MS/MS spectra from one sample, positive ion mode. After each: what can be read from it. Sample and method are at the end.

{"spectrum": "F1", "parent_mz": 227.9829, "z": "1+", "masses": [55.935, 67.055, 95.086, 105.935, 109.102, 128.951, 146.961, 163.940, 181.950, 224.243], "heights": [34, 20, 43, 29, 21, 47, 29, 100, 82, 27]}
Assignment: Reads as iron adduct ion (FeC6H8N2O4+). Observed at 9.2 min.

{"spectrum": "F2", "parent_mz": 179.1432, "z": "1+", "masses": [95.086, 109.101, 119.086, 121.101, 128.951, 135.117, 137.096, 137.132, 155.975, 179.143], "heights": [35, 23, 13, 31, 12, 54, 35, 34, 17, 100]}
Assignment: C12H19O+; most likely C12H18O as [M+H]+. No structure assigned. Observed at 9.3 min.
Fragment ions: m/z 95.086 C7H11+ loss of C5H8O; m/z 109.101 C8H13+ loss of C4H6O; m/z 119.086 C9H11+ loss of C3H8O; m/z 121.101 C9H13+ loss of C3H6O; m/z 135.117 C10H15+ loss of C2H4O; m/z 137.096 C9H13O+ loss of C3H6; m/z 137.132 C10H17+ loss of C2H2O; m/z 179.143 precursor

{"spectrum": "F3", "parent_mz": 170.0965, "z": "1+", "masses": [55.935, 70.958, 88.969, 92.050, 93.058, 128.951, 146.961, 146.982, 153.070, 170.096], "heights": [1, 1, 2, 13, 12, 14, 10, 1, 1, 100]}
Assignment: Composition C12H12N+; not identified further. Observed at 9.5 min.

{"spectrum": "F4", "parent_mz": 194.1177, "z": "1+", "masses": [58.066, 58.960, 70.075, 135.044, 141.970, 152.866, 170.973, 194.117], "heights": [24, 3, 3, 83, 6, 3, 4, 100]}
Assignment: [M]+ of C11H16NO2; best candidate, uncertain: (4-carboxyphenyl)methyl-trimethylazanium, C[N+](C)(C)Cc1ccc(C(=O)O)cc1. Observed at 9.5 min.
Candidates for C11H16NO2 [M]+, with the chance of each: (4-carboxyphenyl)methyl-trimethylazanium, C[N+](C)(C)Cc1ccc(C(=O)O)cc1, p=57%; (3-carboxyphenyl)methyl-trimethylazanium, C[N+](C)(C)Cc1cccc(C(=O)O)c1, p=6%; something else, p=37%
Fragment ions: m/z 58.066 C3H8N+ loss of C8H8O2; m/z 135.044 C8H7O2+ loss of C3H9N; m/z 194.117 precursor

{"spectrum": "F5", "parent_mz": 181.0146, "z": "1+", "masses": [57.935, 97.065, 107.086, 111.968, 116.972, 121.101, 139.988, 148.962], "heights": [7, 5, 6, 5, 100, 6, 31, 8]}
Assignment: Likely inorganic or metal-containing ion. Observed at 9.6 min.

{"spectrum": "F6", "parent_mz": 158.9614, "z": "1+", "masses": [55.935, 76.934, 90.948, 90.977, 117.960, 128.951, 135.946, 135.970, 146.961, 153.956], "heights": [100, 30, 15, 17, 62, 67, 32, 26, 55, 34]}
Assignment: Likely inorganic or metal-containing ion. Observed at 9.8 min.

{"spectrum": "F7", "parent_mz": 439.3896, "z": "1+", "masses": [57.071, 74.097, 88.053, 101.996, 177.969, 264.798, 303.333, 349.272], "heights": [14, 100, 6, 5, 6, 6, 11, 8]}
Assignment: Ion formula probably C26H51N2O3+. Observed at 10.0 min.
Fragment ions: m/z 57.071 C4H9+; m/z 74.097 C4H12N+

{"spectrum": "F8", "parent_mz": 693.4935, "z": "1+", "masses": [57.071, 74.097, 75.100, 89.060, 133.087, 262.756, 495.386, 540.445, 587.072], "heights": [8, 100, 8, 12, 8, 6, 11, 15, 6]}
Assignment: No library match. No formula scored well. Observed at 10.0 min.

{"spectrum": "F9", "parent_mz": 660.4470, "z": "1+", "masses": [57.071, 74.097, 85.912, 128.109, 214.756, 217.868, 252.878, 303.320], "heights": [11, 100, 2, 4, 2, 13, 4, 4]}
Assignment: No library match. Candidate ion formulas, none certain: C38H62NO8+ (score 0.25, explains 39%). Observed at 10.4 min.

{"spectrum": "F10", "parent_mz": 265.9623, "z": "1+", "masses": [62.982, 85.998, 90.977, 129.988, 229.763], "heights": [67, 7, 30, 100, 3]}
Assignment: Likely inorganic or metal-containing ion. Observed at 10.5 min.

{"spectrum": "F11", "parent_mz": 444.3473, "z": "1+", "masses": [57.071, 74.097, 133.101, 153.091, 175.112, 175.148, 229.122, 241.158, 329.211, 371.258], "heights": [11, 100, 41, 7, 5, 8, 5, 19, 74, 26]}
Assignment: C28H46NO3+; most likely C28H45NO3 as [M+H]+. No structure assigned. Observed at 10.5 min.
Candidates for C28H45NO3 [M+H]+, with the chance of each: CC(C)CNC(=O)CCC(C)C1CCC2C3C(=O)CC4CC(=O)CCC4(C)C3CCC12C (in silico), p=15%; CC1CC2NC(=O)C=CC2(C)C2CCC3(C)C(C(C)CCC(=O)OC(C)(C)C)CCC3C12, p=3%; something else, p=82%
Fragment ions: m/z 57.071 C4H9+; m/z 74.097 C4H12N+; m/z 133.101 C10H13+; m/z 153.091 C9H13O2+; m/z 175.112 C12H15O+; m/z 175.148 C13H19+; m/z 329.211 C21H29O3+ loss of C7H17N

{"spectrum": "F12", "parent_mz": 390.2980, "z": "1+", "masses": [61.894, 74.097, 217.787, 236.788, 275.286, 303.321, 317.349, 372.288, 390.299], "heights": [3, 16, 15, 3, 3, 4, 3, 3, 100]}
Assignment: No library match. No formula scored well. Precursor loses H2O to 372.288. Observed at 10.6 min.

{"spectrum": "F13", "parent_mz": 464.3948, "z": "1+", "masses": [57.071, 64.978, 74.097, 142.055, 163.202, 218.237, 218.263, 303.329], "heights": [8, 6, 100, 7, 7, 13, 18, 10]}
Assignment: Ion formula probably C25H54NO6+. Another ion of the same compound would help confirm this. Observed at 10.6 min.
Fragment ions: m/z 57.071 C4H9+; m/z 74.097 C4H12N+

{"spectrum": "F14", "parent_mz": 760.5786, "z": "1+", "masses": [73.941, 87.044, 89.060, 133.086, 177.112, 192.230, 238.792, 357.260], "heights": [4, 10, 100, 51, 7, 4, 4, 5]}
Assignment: Tentatively CCCCCCCCCCCCCCOCCOCCOCCOCCOCCOCCOCCOCCOCCOCCOCCOCCO or a related isomer (C38H78O13, [M+NH4]+). Observed at 10.8 min.
Candidates for C38H78O13 [M+NH4]+, with the chance of each: CCCCCCCCCCCCCCOCCOCCOCCOCCOCCOCCOCCOCCOCCOCCOCCOCCO, p=64%; something else, p=36%
Fragment ions: m/z 87.044 C4H7O2+; m/z 89.060 C4H9O2+; m/z 133.086 C6H13O3+; m/z 177.112 C8H17O4+

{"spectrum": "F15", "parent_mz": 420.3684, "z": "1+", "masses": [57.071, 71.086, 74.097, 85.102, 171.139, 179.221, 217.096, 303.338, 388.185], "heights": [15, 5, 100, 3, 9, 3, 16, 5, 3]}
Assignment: Ion formula probably C23H50NO5+. Observed at 10.8 min.
Fragment ions: m/z 57.071 C4H9+; m/z 71.086 C5H11+; m/z 171.139 C10H19O2+

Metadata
Mass spectrometer: Q Exactive HF
Sample metadata: run type: blank
Title: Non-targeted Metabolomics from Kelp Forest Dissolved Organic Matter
Keywords: Dissolved Organic Matter, DOM, Metabolomics, Kelp, Algae
Accession: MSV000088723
